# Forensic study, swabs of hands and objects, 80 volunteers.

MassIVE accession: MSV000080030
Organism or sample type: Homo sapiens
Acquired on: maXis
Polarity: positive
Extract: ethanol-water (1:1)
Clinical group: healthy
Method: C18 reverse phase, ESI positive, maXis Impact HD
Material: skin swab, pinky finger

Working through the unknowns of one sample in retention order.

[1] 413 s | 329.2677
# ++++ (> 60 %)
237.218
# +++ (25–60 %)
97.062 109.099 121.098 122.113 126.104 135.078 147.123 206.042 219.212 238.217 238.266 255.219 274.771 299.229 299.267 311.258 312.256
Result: Ion formula probably C19H37O4+. Much of the strong signal is not assigned to this ion.

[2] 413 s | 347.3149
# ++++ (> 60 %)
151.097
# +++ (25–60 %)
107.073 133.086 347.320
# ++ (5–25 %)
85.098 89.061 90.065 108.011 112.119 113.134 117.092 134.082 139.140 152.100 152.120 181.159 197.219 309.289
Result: Likely formula C20H42O4 ([M+H]+, ion C20H43O4+).

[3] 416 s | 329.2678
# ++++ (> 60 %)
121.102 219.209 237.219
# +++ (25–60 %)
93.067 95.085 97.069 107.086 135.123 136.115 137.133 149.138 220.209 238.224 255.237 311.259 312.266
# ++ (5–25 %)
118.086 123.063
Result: A weak lead: MG 16:1, C19H36O4, [M+H]+. Much of the strong signal is not assigned to this ion.

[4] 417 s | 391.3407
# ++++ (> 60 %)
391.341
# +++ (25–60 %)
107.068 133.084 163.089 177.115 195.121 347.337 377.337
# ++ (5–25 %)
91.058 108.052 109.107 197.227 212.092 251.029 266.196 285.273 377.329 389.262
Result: Ion formula probably C22H47O5+. A better scan would help confirm this. Much of the strong signal is not assigned to this ion.

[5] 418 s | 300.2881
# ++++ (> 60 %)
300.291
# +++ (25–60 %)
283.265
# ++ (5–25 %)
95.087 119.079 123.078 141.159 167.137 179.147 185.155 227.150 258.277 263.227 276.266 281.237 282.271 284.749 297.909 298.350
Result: Composition C18H38NO2+; not identified further. Much of the strong signal is not assigned to this ion.

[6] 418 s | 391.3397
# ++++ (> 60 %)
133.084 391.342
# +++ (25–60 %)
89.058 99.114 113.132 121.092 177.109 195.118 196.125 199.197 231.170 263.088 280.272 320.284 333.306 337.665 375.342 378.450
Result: Ion formula probably C22H47O5+. A better scan would help confirm this. Much of the strong signal is not assigned to this ion.

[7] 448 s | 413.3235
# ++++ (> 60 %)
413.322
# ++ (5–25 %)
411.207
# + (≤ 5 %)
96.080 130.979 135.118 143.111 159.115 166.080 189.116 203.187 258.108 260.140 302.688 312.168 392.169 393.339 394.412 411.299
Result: Ion formula probably C22H46NaO5+. This ion alone may not settle the call.

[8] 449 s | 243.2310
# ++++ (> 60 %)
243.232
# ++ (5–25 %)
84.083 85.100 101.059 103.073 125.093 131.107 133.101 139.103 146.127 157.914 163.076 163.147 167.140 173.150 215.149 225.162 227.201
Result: Likely formula C15H30O2 ([M+H]+, ion C15H31O2+).
